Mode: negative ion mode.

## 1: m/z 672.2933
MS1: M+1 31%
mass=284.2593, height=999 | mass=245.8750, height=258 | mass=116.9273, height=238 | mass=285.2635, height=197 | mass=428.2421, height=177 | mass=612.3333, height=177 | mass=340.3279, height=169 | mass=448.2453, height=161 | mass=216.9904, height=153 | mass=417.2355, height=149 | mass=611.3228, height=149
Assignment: Ranked ion formulas (unconfirmed): C35H47NO10P- 0.14. RT 9.8 min.

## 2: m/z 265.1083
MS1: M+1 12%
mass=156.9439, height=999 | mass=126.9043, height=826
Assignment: Ion formula C14H17O5-; adduct and structure open. A better scan would help confirm this. RT 6.6 min.

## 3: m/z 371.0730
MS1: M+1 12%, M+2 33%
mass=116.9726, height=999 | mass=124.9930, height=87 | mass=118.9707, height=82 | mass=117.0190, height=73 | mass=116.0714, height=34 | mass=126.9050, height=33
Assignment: Reads as inorganic or metal-containing ion. Estimated probability 0.80. RT 0.5 min.

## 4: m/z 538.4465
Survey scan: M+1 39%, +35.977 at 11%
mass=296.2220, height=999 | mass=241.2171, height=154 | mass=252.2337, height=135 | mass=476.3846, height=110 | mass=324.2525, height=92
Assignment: Tentative composition C32H60NO5-. RT 10.1 min.

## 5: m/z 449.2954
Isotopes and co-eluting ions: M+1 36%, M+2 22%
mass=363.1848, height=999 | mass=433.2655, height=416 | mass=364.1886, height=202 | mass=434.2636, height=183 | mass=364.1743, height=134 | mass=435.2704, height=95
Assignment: Ranked ion formulas (unconfirmed): C24H41N4O2S- 0.12. RT 9.9 min.

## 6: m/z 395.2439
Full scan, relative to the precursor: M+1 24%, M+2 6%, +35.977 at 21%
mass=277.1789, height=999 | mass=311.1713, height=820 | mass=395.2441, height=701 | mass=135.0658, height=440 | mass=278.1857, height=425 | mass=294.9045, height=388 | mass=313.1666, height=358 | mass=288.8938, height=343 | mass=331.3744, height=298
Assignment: Tentative composition C22H35O6-. RT 6.8 min.

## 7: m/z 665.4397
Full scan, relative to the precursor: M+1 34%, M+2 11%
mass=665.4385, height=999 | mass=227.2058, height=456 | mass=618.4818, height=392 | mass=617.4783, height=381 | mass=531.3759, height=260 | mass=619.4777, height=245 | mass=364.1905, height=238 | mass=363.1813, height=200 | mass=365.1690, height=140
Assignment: Ion formula C34H66O10P-; adduct and structure open. A better scan would help confirm this. Much of the strong signal is not assigned to this ion. RT 9.4 min.

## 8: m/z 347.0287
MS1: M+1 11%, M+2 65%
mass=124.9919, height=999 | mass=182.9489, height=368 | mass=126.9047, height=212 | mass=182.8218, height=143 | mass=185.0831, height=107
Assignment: Reads as inorganic or metal-containing ion. Estimated probability 0.80. RT 0.5 min.

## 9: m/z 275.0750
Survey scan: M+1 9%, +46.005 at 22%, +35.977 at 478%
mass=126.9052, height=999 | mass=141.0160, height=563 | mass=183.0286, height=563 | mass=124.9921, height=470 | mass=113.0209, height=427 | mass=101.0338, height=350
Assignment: Ion formula C9H16NaO8-; adduct and structure open. Another ion of the same compound would help confirm this. Much of the strong signal is not assigned to this ion. RT 0.6 min.

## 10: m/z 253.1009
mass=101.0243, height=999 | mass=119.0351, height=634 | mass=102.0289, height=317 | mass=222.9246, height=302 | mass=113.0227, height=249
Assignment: Not annotated. RT 0.6 min.

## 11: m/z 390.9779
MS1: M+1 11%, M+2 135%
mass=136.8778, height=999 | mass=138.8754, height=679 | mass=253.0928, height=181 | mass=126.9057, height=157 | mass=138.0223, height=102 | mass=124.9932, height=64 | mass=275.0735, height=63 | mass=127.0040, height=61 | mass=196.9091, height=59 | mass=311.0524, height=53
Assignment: Reads as inorganic or metal-containing ion. Estimated probability 0.80. RT 0.5 min.

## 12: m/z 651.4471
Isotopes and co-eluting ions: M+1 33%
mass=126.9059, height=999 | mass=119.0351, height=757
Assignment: Tentative composition C37H63O9-. A better scan would help confirm this. Much of the strong signal is not assigned to this ion. RT 9.0 min.

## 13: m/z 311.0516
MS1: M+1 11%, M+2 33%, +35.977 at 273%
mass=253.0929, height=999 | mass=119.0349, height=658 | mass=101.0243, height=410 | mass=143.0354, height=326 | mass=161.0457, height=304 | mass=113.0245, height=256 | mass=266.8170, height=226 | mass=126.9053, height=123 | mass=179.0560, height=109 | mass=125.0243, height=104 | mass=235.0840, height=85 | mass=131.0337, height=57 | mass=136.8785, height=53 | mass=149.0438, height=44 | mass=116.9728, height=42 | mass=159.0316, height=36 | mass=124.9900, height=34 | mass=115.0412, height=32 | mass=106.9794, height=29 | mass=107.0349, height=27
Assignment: No confident match or formula. RT 0.5 min.

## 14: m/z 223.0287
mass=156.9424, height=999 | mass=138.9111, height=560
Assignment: Reads as inorganic or metal-containing ion. A better scan would help confirm this. Estimated probability 0.78. RT 6.3 min.

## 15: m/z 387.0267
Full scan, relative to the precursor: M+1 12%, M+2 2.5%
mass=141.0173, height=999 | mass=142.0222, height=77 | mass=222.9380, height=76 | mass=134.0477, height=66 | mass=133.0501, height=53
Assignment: Probably not a sample metabolite as such: salt cluster ion, C10H15O10Na4-. Estimated probability 0.82. RT 0.5 min.

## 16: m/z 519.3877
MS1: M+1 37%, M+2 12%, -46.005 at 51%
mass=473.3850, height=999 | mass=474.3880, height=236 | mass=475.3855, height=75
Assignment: Tentative composition C28H55O8-. Estimated probability 0.72. RT 10.0 min.
Peak assignments: 473.3850: C27H53O6- loss of CH2O2

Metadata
Organism or sample type: Asparagopsis taxiformis
Instrument: Bruker timsTOF
Material: gametophyte thalli
Time: Fall
Sampling year: 2021
Run details: chromatography: Reversed phase; Phenomenex Kinetex C18 (50 x 2.1mm,1.7um); fractiontype: I'
Project: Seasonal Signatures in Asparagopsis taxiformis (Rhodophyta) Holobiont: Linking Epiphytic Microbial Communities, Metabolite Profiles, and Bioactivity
